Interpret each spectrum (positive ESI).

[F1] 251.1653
# Strong [10-100%]
67.0515, 85.0651 [C5H9O+], 105.0662, 121.1031
# Weak [0-10%]
57.0716 [C4H9+], 58.0722, 79.0524 [C6H7+], 83.0482 [C5H7O+], 91.0538 [C7H7+], 93.0673, 109.0685, 109.0968, 111.0435 [C6H7O2+], 125.0560, 133.0614, 134.1089, 167.1074 [C10H15O2+ (C5H8O lost)], 174.1302
Annotation: Ion formula probably C15H23O3+. Retention 0.5 min.
Structure candidates for C15H22O3 [M+H]+, most likely first: Ipomoeamarone, CC(C)CC(=O)CC1(C)CCC(c2ccoc2)O1: 13%; 2,7-dimethyl-8-(oxan-2-yloxy)bicyclo[4.2.0]oct-4-en-3-one, CC1C(=O)C=CC2C(C)C(OC3CCCCO3)C12: 4%; other: 83%

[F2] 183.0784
# Strong [10-100%]
69.0334 [C4H5O+], 83.0476 [C5H7O+], 91.0535 [C7H7+ (CH4N2O3 lost)], 95.0507 [C6H7O+ (C2H4N2O2 lost)], 109.0631 [C7H9O+ (CH2N2O2 lost)], 119.0489, 123.0447 [C7H7O2+ (CH4N2O lost)], 136.0760
# Weak [0-10%]
65.0379 [C5H5+], 71.0502 [C4H7O+], 77.0384 [C6H5+], 84.0492, 85.0288 [C4H5O2+ (C4H6N2O lost)], 87.0426 [C4H7O2+ (C4H4N2O lost)], 92.0592, 96.0529, 98.0398, 103.0543, 104.1045, 107.0501 [C7H7O+ (CH4N2O2 lost)], 113.0293, 118.0651, 120.0520, 121.0841, 124.0549, 131.0690, 146.0936, 147.0656
Annotation: Ion formula probably C8H11N2O3+. Retention 0.9 min.

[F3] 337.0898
# Strong [10-100%]
145.0269 [C9H5O2+], 147.0436 [C9H7O2+], 163.0398 [C9H7O3+], 164.0434
# Weak [0-10%]
89.0345, 95.0502 [C6H7O+], 117.0294, 123.1165, 135.0424 [C8H7O2+], 136.0381, 153.0713, 177.0509, 199.0986
Annotation: Ion C16H17O8+, likely [M+H]+ of C16H16O8; structure open. Class: Cinnamic acids and derivatives. Retention 3.9 min.
Structure candidates for C16H16O8 [M+H]+, most likely first: Dactylifric acid, O=C(C=Cc1ccc(O)c(O)c1)OC1C=C(C(=O)O)CC(O)C1O: 14%; 3-Caffeoylquinic acid lactone, O=C(C=Cc1ccc(O)c(O)c1)OC1CC2(O)CC(OC2=O)C1O: 9%; 4-o-caffeoylshikimic acid, O=C(C=Cc1ccc(O)c(O)c1)OC1C(O)C=C(C(=O)O)CC1O: 7%; O=C(C=Cc1ccc(O)c(O)c1)OC12CC(O)C(O)C(C1)OC2=O: 5%; other: 65%

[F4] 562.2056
# Strong [10-100%]
176.0941, 194.1004 [C7H16NO5+], 207.0657 [C11H11O4+], 208.0638, 208.0929
# Weak [0-10%]
175.0364, 176.0390, 195.1126, 344.0433 [C9H14NO13+], 369.1092, 369.2177, 379.0937, 382.1361 [C14H24NO11+], 427.1055 [C15H23O14+], 445.1069, 469.0909, 500.1519, 511.1234, 529.1334
Annotation: Ion formula probably C24H36NO14+. A better scan would help confirm this. Retention 4.6 min.

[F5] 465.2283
# Strong [10-100%]
97.0268 [C5H5O2+], 115.0370 [C5H7O3+], 133.0484 [C5H9O4+], 153.1267 [C10H17O+], 154.1295, 295.1062
# Weak [0-10%]
85.0308, 93.0655, 129.0904 [C7H13O2+], 135.0690, 135.1246, 136.1187, 145.0479 [C6H9O4+], 174.1015, 207.0867 [C8H15O6+], 277.0896 [C11H17O8+]
Annotation: Ion formula probably C21H37O11+. Another ion of the same compound would help confirm this. Retention 6.1 min.

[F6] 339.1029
# Strong [10-100%]
97.0327, 145.0265 [C9H5O2+], 177.0555 [C10H9O3+]
# Weak [0-10%]
85.0271 [C4H5O2+], 95.0765, 109.0341, 117.0293, 149.0587 [C9H9O2+], 178.0583, 296.1245, 305.1652
Annotation: Ion formula probably C16H19O8+. A better scan would help confirm this. Retention 6.7 min.

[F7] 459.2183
# Strong [10-100%]
95.0839 [C7H11+], 109.0999 [C8H13+], 119.0851 [C9H11+], 133.1020 [C10H13+], 135.1169 [C10H15+], 137.0970 [C9H13O+], 151.1487 [C11H19+], 175.1463 [C13H19+], 193.1620, 194.1577, 211.1700 [C13H23O2+], 212.1692
# Weak [0-10%]
69.0702 [C5H9+], 83.0491 [C5H7O+], 85.0288 [C4H5O2+], 97.0274 [C5H5O2+], 99.0788 [C6H11O+], 121.0980, 127.0368, 128.0538, 153.1253, 165.1671, 177.1579, 189.0868, 201.1357, 211.2264, 231.0497 [C9H11O7+], 318.1139
Annotation: Tentatively CC1=CC(=O)CC(C)(C)C1CCC(C)OC1OC(COC(=O)CC(=O)O)C(O)C(O)C1O or a related isomer (C22H34O10, [M+H]+). Class: Fatty Acyls. Retention 7.4 min.
Structure candidates for C22H34O10 [M+H]+, most likely first: CC1=CC(=O)CC(C)(C)C1CCC(C)OC1OC(COC(=O)CC(=O)O)C(O)C(O)C1O: 68%; other: 32%

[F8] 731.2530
# Strong [10-100%]
149.0948 [C10H13O+], 207.0653 [C11H11O4+], 208.0682, 225.0756 [C11H13O5+], 369.1177 [C17H21O9+], 409.0917 [C22H17O8+], 427.1025 [C22H19O9+], 428.1108, 445.1083 [C22H21O10+], 641.2165 [C33H37O13+ (C3H6O3 lost)], 659.2101 [C36H35O12+ (H8O4 lost)], 677.2255 [C36H37O13+ (3 H2O lost)], 695.2258 [C36H39O14+ (2 H2O lost)], 713.2384 [C36H41O15+ (H2O lost)], 714.2491, 731.2524 [C36H43O16+ precursor]
# Weak [0-10%]
355.0836, 370.1231, 379.0746, 429.1046, 446.1288, 623.1760, 647.1536 [C30H31O16+ (C6H12 lost)], 660.2204, 678.2309, 696.2478, 697.2432, 715.2352
Annotation: Ion formula probably C36H43O16+. Retention 8.0 min.

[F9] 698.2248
# Strong [10-100%]
207.0642 [C11H11O4+], 208.0650, 383.0936
# Weak [0-10%]
177.0547 [C10H9O3+], 208.1092, 299.1095, 340.1169 [C19H18NO5+], 354.1249, 383.1386 [C29H19O+], 385.0945, 528.1360
Annotation: Ion formula probably C31H40NO17+. Another ion of the same compound would help confirm this. Retention 8.2 min.

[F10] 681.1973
# Strong [10-100%]
207.0649 [C11H11O4+], 208.0697, 383.0910, 527.1398 [C23H27O14+]
# Weak [0-10%]
175.0393, 176.0403, 209.0855, 235.0570, 277.0620, 300.1739, 304.0740, 351.1082 [C17H19O8+], 365.1002, 366.0815, 369.1317, 371.1164, 384.1059, 389.1219, 392.1604, 433.2814, 435.0865, 436.0971, 457.1346, 458.1404, 528.1296, 636.0762
Annotation: Ion formula probably C31H37O17+. Retention 8.2 min.

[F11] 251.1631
# Strong [10-100%]
83.0488 [C5H7O+], 95.0131 [C5H3O2+], 96.0170, 119.0847 [C9H11+], 129.0700, 147.0803
# Weak [0-10%]
77.0365, 79.0538 [C6H7+], 81.0336, 81.0692 [C6H9+], 84.0513, 85.0632 [C5H9O+], 91.0553 [C7H7+], 93.0696 [C7H9+], 97.0650, 105.0714, 120.0879, 121.1041, 125.0603 [C7H9O2+], 130.0713, 148.0844, 175.0748
Annotation: Ion C15H23O3+, likely [M+H]+ of C15H22O3; structure open. A better scan would help confirm this. Retention 9.7 min.
Structure candidates for C15H22O3 [M+H]+, most likely first: Myoporone, CC(C)CC(=O)CC(C)CCC(=O)c1ccoc1: 44%; 1-(furan-3-yl)-5-hydroxy-4,8-dimethylnon-7-en-1-one, CC(C)=CCC(O)C(C)CCC(=O)c1ccoc1: 6%; CC(C)CC(=O)C1C(C)CCC1(O)c1ccoc1: 5%; CC(C)CC1(O)CC(C)CC1C(=O)c1ccoc1: 4%; other: 41%

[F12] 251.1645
# Strong [10-100%]
79.0535 [C6H7+], 81.0686 [C6H9+], 83.0489 [C5H7O+], 85.0648 [C5H9O+], 93.0706 [C7H9+], 95.0131 [C5H3O2+], 96.0165, 99.0450 [C5H7O2+], 109.0626, 121.1001, 125.0588 [C7H9O2+], 147.0791, 148.0876, 175.0735
# Weak [0-10%]
57.0670, 84.0538, 85.0309, 91.0568, 105.0676, 111.0457 [C6H7O2+], 119.0816, 121.0639 [C8H9O+], 129.0686, 135.0787 [C9H11O+], 148.1147, 149.0474, 149.0896, 191.1344
Annotation: Tentatively Myoporone, CC(C)CC(=O)CC(C)CCC(=O)c1ccoc1 or a related isomer (C15H22O3, [M+H]+). Retention 11.1 min.
Structure candidates for C15H22O3 [M+H]+, most likely first: Myoporone, CC(C)CC(=O)CC(C)CCC(=O)c1ccoc1: 29%; 1-(furan-3-yl)-5-hydroxy-4,8-dimethylnon-7-en-1-one, CC(C)=CCC(O)C(C)CCC(=O)c1ccoc1: 7%; CC(C)CC(=O)C1C(C)CCC1(O)c1ccoc1: 5%; CC(C)CC1(O)CC(C)CC1C(=O)c1ccoc1: 5%; other: 54%

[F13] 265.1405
# Strong [10-100%]
83.0490 [C5H7O+], 85.0636 [C5H9O+], 95.0153, 99.0431 [C5H7O2+], 135.0786 [C9H11O+], 147.0798, 163.0761 [C10H11O2+]
# Weak [0-10%]
79.0548 [C6H7+], 84.0525, 91.0538 [C7H7+], 94.1049, 105.0752, 107.0466, 107.0863 [C8H11+], 117.0678, 119.0866 [C9H11+], 125.0589, 129.0681, 144.0897, 145.0647, 157.9730, 161.1032, 164.0666, 173.0595, 191.1011
Annotation: Ion C15H21O4+, likely [M+H]+ of C15H20O4; structure open. Retention 11.2 min.

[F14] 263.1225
# Strong [10-100%]
69.0327, 95.0128 [C5H3O2+], 97.0285 [C5H5O2+], 107.0855 [C8H11+], 135.0808 [C9H11O+], 147.0806, 151.0739
# Weak [0-10%]
67.0592, 79.0526, 81.0323, 83.0486 [C5H7O+], 91.0536, 93.0759, 95.0473, 95.0861, 96.0157, 105.0706 [C8H9+], 107.0503, 109.0978, 119.0855, 121.0655, 123.0445 [C7H7O2+], 123.0784, 129.0689, 133.1006 [C10H13+], 136.0886, 159.0806, 199.1099
Annotation: Ion formula probably C13H20NaO4+. The call may need more than this one scan. Retention 11.5 min.

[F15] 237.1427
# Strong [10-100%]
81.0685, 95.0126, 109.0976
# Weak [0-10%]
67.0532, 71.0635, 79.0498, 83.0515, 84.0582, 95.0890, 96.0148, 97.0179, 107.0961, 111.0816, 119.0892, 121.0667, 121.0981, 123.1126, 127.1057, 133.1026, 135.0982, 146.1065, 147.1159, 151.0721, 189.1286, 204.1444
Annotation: Ion formula probably C12H22NaO3+. The call may need more than this one scan. Retention 12.5 min.

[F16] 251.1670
# Strong [10-100%]
83.0491 [C5H7O+], 95.0131 [C5H3O2+], 147.0804
# Weak [0-10%]
79.0548, 81.0696, 84.0529, 91.0552, 93.0705, 96.0165, 119.0854 [C9H11+], 121.1010, 125.0593, 129.0694, 148.0842, 151.0754
Annotation: Tentatively Myoporone, CC(C)CC(=O)CC(C)CCC(=O)c1ccoc1 or a related isomer (C15H22O3, [M+H]+). Retention 13.1 min.
Structure candidates for C15H22O3 [M+H]+, most likely first: Myoporone, CC(C)CC(=O)CC(C)CCC(=O)c1ccoc1: 30%; 1-(furan-3-yl)-5-hydroxy-4,8-dimethylnon-7-en-1-one, CC(C)=CCC(O)C(C)CCC(=O)c1ccoc1: 7%; CC(C)CC(=O)C1C(C)CCC1(O)c1ccoc1: 5%; CC(C)CC1(O)CC(C)CC1C(=O)c1ccoc1: 5%; other: 53%

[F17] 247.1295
# Strong [10-100%]
83.0491 [C5H7O+], 95.0128 [C5H3O2+], 147.0802
# Weak [0-10%]
79.0535, 81.0700, 91.0548, 93.0691, 119.0863 [C9H11+], 121.1016, 129.0701, 151.0770
Annotation: Ion formula probably C15H19O3+. A better scan would help confirm this. Retention 13.4 min.

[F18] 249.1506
# Strong [10-100%]
83.0488 [C5H7O+], 95.0130 [C5H3O2+], 147.0811
# Weak [0-10%]
79.0541 [C6H7+], 81.0692, 91.0545, 93.0699, 96.0167, 119.0859 [C9H11+], 121.1012, 129.0704, 148.0836, 151.0761
Annotation: Ion C15H21O3+, likely [M+H]+ of C15H20O3; structure open. Retention 13.7 min.
Structure candidates, most likely first: 1-(furan-3-yl)-4,8-dimethylnon-7-ene-1,6-dione, CC(C)=CC(=O)CC(C)CCC(=O)c1ccoc1 as [M+H]+: 32%; Athanagrandione, CC(C)CC(=O)CC(C)(O)CCC(=O)c1ccoc1 as [M+H-H2O]+: 17%; other: 51%

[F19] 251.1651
# Strong [10-100%]
83.0487 [C5H7O+], 95.0127 [C5H3O2+], 96.0160, 147.0808
# Weak [0-10%]
79.0534, 81.0698, 84.0514, 85.0657, 91.0541, 93.0695, 119.0868 [C9H11+], 121.0993, 129.0693, 148.0822, 151.0760
Annotation: Tentatively Myoporone, CC(C)CC(=O)CC(C)CCC(=O)c1ccoc1 or a related isomer (C15H22O3, [M+H]+). Retention 14.6 min.
Structure candidates for C15H22O3 [M+H]+, most likely first: Myoporone, CC(C)CC(=O)CC(C)CCC(=O)c1ccoc1: 30%; 1-(furan-3-yl)-5-hydroxy-4,8-dimethylnon-7-en-1-one, CC(C)=CCC(O)C(C)CCC(=O)c1ccoc1: 7%; CC(C)CC(=O)C1C(C)CCC1(O)c1ccoc1: 5%; CC(C)CC1(O)CC(C)CC1C(=O)c1ccoc1: 5%; other: 53%

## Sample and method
Organism or sample type: Eremophila buirchellii
Instrument: micrOTOF-Q II
Preparation in this study: Leaf material extracted (weight normalised), 50% acetonitrile extract, LC-MS/MS on micrOTOF-Q II, used for feature-based molecular networking.
Phylogenetic clade: h10
Setting: eremean
Material: leaf extract
Data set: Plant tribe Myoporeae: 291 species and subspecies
